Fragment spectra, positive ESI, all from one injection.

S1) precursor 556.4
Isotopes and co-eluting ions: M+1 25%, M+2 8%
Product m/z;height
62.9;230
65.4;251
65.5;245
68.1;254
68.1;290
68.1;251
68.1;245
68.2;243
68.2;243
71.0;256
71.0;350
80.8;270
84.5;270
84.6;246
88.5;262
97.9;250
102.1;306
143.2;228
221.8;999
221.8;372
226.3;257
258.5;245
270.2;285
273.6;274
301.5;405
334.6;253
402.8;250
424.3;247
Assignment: Ion formula C28H62NO9+; adduct and structure open. A better scan would help confirm this. Observed at 28.9 min. Collision energy 30.

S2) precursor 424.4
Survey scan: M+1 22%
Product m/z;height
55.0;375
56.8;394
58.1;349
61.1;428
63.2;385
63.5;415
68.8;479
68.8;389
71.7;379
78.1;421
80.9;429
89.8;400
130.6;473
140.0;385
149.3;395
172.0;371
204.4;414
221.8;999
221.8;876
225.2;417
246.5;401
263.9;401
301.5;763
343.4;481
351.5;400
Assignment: Ion formula C22H50NO6+; adduct and structure open. A better scan would help confirm this. Observed at 28.9 min. Collision energy 30.

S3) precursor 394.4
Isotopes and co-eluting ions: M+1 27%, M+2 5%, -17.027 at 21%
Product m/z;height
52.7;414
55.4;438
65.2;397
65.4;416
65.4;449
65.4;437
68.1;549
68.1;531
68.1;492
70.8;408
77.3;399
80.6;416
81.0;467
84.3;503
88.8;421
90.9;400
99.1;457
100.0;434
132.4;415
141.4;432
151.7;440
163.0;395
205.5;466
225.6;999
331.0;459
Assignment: Ion formula C21H48NO5+; adduct and structure open. A better scan would help confirm this. Observed at 28.9 min. Collision energy 30.

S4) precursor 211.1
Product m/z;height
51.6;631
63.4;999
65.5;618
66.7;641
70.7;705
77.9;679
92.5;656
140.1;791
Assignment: Tentative composition C12H19O3+. Possibly formed in the source. The spectrum may be mixed. Observed at 28.9 min. Collision energy 30.

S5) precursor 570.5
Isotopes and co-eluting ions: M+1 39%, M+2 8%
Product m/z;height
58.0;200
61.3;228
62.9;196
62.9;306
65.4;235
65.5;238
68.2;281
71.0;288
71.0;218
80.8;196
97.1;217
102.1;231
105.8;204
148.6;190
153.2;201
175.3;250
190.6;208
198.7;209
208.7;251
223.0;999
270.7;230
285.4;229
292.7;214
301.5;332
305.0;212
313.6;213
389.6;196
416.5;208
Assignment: Ion formula C29H64NO9+; adduct and structure open. A better scan would help confirm this. Observed at 29.0 min. Collision energy 30.

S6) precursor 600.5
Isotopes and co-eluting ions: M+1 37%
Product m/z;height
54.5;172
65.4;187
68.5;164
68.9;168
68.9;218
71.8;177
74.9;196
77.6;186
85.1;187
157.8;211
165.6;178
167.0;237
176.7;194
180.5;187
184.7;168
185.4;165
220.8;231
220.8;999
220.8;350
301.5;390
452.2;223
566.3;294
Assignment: Ion formula C30H66NO10+; adduct and structure open. A better scan would help confirm this. Observed at 29.0 min. Collision energy 30.

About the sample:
MS platform: Thermo Q Exactive HF-X Orbitrap
Run type: pooled QC
Method: reversed phase C30, polarity switching
Sample metadata: sample source: Plasma VLDL Fraction; chromatography: Reversed phase; Thermo Accucore C30 (150 x 2.1 mm, 2.6 µm); material: Blood (plasma)
Project: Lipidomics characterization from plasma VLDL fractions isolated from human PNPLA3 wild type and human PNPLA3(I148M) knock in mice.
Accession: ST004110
